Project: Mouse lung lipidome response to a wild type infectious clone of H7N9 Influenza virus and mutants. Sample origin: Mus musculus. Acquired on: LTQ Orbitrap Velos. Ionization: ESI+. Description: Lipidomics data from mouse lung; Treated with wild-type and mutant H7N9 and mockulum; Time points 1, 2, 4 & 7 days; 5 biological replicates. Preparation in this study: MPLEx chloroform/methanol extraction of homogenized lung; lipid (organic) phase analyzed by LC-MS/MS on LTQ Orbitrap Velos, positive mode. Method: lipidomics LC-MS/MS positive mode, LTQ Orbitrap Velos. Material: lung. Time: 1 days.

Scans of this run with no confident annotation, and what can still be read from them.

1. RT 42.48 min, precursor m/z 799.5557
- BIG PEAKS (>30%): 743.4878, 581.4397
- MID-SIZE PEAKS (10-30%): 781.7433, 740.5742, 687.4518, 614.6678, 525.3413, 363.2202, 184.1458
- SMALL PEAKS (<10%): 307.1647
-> Tentative composition C43H80N2O9P+. Another ion of the same compound would help confirm this.

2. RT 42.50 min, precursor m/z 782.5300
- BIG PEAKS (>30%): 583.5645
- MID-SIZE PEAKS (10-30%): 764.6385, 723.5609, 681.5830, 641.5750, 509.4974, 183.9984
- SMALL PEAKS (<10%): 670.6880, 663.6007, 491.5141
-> Tentative composition C43H77NO9P+. This scan alone may not settle the call.

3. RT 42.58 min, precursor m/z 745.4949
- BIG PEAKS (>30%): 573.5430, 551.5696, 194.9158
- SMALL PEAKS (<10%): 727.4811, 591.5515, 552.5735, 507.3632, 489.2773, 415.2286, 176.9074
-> Tentative composition C38H75NaO10P+. This scan alone may not settle the call. Much of the strong signal is not assigned to this ion.

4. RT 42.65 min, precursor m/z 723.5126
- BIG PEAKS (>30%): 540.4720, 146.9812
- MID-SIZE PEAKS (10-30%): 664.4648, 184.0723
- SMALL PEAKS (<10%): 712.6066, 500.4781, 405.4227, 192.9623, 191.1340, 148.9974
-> Tentative composition C38H76O10P+. Another ion of the same compound would help confirm this. (p = 0.56).
Peak formulas, by exact mass: 184.0723 C9H12O4+•

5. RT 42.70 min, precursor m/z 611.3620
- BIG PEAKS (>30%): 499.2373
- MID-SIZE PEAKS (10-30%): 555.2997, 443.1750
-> Tentative composition C40H52O3P+. (p = 0.66).
Possible structures for C40H51O3P [M+H]+ (probability): CC(C)(C)c1ccc(OP(Oc2ccc(-c3ccccc3)cc2)Oc2ccc(C(C)(C)C)cc2C(C)(C)C)c(C(C)(C)C)c1 (in silico) 0.10; none of these 0.90
Peak formulas, by exact mass: 443.1750 C28H28O3P+ (C12H24 lost); 499.2373 C32H36O3P+ (C8H16 lost); 555.2997 C36H44O3P+ (C4H8 lost)

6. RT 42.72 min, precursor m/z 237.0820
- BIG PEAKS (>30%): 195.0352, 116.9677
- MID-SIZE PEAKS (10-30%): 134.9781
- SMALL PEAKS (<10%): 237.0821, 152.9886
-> Likely calcium adduct ion: CaC8H21O3S+. (p = 0.93)

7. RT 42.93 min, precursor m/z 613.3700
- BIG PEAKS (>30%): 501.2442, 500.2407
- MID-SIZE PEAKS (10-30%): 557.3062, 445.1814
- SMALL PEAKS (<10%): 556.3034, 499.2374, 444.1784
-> Tentative composition C36H53O8+. Another ion of the same compound would help confirm this. (p = 0.59).
Peak formulas, by exact mass: 500.2407 C28H36O8+•; 501.2442 C28H37O8+ (C8H16 lost); 557.3062 C32H45O8+ (C4H8 lost)

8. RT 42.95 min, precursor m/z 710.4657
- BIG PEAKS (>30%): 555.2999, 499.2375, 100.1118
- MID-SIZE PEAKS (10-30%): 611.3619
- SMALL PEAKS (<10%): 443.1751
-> Ranked ion formulas (unconfirmed): C35H68NO13+, score 0.55. Under C35H68NO13+: main product ions: 611.3619 C29H55O13+, 555.2999 C25H47O13+, 499.2375 C21H39O13+, 443.1751 C17H31O13+.

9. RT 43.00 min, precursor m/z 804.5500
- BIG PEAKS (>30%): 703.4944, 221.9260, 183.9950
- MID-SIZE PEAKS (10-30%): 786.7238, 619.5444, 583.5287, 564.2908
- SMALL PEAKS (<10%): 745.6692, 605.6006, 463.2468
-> Tentatively the lipid PC 38:7 (C46H78NO8P, [M+H]+). (p = 0.59).
Peak formulas, by exact mass: 583.5287 C36H71O5+; 605.6006 C44H77+ (C2H2NO8P lost); 619.5444 C43H71O2+ (C3H8NO6P lost); 703.4944 C41H70NO6P+•

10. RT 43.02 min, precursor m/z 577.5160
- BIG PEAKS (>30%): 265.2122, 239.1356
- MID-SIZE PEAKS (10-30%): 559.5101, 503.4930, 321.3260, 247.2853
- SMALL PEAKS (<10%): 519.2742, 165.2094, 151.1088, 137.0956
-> The ion is C37H69O4+. This scan alone may not settle the call. Much of the strong signal is not assigned to this ion.

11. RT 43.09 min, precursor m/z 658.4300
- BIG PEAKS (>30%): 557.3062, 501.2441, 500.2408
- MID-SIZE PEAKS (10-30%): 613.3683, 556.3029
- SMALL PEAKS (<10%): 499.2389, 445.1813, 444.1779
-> Ranked ion formulas (unconfirmed): C38H60NO8+, score 0.14.

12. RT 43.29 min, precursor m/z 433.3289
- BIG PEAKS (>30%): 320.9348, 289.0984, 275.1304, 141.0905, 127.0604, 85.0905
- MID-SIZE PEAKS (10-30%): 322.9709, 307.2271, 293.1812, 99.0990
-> Tentative composition C27H45O4+. Much of the strong signal is not assigned to this ion.

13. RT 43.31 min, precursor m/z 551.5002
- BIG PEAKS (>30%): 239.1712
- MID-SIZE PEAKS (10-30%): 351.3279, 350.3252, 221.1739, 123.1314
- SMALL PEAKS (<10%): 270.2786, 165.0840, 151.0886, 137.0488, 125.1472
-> The ion is C35H67O4+. This scan alone may not settle the call.

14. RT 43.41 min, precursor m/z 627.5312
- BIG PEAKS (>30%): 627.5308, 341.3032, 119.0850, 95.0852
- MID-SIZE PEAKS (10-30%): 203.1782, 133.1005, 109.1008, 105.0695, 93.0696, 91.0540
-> Tentative composition C41H71O4+.
Peak formulas, by exact mass: 91.0540 C7H7+; 93.0696 C7H9+; 95.0852 C7H11+; 105.0695 C8H9+; 109.1008 C8H13+; 119.0850 C9H11+; 133.1005 C10H13+; 203.1782 C15H23+; 341.3032 C21H41O3+; 627.5308 precursor

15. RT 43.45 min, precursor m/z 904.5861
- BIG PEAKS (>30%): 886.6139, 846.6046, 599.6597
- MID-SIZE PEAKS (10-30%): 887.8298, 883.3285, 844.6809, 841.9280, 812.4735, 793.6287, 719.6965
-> Tentative composition C47H87NO13P+.

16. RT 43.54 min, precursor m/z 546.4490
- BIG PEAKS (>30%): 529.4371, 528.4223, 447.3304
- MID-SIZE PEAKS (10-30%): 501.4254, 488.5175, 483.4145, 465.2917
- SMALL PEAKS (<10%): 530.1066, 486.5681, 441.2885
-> Tentative composition C34H60NO4+. This scan alone may not settle the call.

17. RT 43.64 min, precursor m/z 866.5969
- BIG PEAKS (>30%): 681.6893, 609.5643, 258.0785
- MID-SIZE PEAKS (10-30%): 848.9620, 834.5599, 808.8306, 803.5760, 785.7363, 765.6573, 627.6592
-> Tentative composition C47H85N3O9P+. Another ion of the same compound would help confirm this. Much of the strong signal is not assigned to this ion.

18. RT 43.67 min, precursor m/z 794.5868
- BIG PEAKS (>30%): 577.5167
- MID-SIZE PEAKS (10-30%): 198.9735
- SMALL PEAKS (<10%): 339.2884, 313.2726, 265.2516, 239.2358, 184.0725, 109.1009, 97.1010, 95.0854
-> Tentative composition C42H85NO10P+.
Peak formulas, by exact mass: 95.0854 C7H11+; 239.2358 C16H31O+; 265.2516 C18H33O+; 313.2726 C19H37O3+; 339.2884 C21H39O3+; 577.5167 C37H69O4+

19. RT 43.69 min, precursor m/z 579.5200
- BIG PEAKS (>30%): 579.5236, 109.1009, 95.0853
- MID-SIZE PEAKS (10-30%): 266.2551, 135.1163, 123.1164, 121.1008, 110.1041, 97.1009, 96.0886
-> By mass alone: 135.1163 C10H15+, 123.1164 C9H15+, 121.1008 C9H13+, 109.1009 C8H13+, 97.1009 C7H13+, 95.0853 C7H11+.

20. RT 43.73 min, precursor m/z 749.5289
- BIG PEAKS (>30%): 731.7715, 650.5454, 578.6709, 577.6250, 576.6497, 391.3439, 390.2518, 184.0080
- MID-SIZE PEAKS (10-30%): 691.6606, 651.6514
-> Tentative composition C40H78O10P+. This scan alone may not settle the call. Much of the strong signal is not assigned to this ion.

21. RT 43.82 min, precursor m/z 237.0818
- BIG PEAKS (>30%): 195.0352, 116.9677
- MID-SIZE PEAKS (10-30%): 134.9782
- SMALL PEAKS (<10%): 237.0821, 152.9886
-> Likely calcium adduct ion: CaC8H21O3S+. (p = 0.93)

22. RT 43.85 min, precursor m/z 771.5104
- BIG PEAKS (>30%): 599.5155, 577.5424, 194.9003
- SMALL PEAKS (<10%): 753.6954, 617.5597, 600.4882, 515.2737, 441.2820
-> Tentative composition C40H77NaO10P+.
Peak formulas, by exact mass: 515.2737 C24H45NaO8P+; 599.5155 C36H72O4P+ (C4H5NaO6 lost)

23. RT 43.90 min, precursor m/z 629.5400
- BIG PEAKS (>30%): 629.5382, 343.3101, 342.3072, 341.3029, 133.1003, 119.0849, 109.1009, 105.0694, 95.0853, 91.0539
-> By mass alone: 133.1003 C10H13+, 119.0849 C9H11+, 109.1009 C8H13+, 105.0694 C8H9+, 95.0853 C7H11+, 91.0539 C7H7+.

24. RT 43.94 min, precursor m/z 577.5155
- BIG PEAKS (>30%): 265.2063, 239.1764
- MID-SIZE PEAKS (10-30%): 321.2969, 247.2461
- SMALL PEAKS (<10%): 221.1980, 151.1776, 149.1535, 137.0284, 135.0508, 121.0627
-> The ion is C37H69O4+. This scan alone may not settle the call. Much of the strong signal is not assigned to this ion.

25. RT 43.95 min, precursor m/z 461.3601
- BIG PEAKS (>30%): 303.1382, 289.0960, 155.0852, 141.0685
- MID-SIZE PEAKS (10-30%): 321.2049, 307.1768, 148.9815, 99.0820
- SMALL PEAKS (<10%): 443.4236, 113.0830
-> The ion is C29H49O4+. This scan alone may not settle the call. Much of the strong signal is not assigned to this ion.

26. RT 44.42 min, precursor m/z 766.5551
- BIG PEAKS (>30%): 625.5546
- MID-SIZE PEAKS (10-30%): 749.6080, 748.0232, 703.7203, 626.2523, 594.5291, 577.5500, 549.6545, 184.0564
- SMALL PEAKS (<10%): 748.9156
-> Tentative composition C40H81NO10P+. (p = 0.69)

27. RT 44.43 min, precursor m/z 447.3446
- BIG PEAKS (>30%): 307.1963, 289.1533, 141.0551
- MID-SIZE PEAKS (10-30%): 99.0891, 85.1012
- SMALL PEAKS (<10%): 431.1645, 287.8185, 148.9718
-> Tentative composition C28H47O4+. Much of the strong signal is not assigned to this ion.

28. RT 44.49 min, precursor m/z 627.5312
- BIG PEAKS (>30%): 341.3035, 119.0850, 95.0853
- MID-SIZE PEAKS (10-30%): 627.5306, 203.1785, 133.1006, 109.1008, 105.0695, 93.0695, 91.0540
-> Tentative composition C41H71O4+.
Peak formulas, by exact mass: 91.0540 C7H7+; 93.0695 C7H9+; 95.0853 C7H11+; 105.0695 C8H9+; 109.1008 C8H13+; 119.0850 C9H11+; 133.1006 C10H13+; 203.1785 C15H23+; 341.3035 C21H41O3+; 627.5306 precursor

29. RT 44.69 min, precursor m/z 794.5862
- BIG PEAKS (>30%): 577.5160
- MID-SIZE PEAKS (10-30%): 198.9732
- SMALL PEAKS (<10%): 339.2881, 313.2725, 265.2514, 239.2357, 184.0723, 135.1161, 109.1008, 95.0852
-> Tentative composition C42H85NO10P+.
Peak formulas, by exact mass: 95.0852 C7H11+; 184.0723 C5H15NO4P+; 239.2357 C16H31O+; 265.2514 C18H33O+; 313.2725 C19H37O3+; 339.2881 C21H39O3+; 577.5160 C37H69O4+

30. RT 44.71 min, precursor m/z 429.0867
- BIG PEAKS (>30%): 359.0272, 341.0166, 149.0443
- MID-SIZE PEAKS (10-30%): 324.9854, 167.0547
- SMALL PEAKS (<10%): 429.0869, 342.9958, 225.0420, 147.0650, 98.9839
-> Reads as siloxane background ion. (p = 0.95)

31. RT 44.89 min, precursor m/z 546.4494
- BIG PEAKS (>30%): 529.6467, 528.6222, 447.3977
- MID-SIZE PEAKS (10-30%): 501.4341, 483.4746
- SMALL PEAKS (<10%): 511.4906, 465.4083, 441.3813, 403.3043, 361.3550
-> Tentative composition C34H60NO4+. This scan alone may not settle the call. Much of the strong signal is not assigned to this ion.

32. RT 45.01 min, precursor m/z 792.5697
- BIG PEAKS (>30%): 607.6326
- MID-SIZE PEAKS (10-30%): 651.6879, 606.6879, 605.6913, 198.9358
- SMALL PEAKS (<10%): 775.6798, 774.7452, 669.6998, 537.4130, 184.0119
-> Tentative composition C42H83NO10P+. Much of the strong signal is not assigned to this ion.

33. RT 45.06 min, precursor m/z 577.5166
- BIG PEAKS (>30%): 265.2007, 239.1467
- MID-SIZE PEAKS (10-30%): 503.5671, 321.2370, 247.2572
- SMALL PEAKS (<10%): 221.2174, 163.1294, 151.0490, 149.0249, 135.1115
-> The ion is C37H69O4+. This scan alone may not settle the call. Much of the strong signal is not assigned to this ion.

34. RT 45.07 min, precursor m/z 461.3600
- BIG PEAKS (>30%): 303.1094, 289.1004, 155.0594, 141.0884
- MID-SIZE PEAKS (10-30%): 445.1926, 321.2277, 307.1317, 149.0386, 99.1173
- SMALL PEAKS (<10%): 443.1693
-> Tentative composition C29H49O4+. Another ion of the same compound would help confirm this. Much of the strong signal is not assigned to this ion.
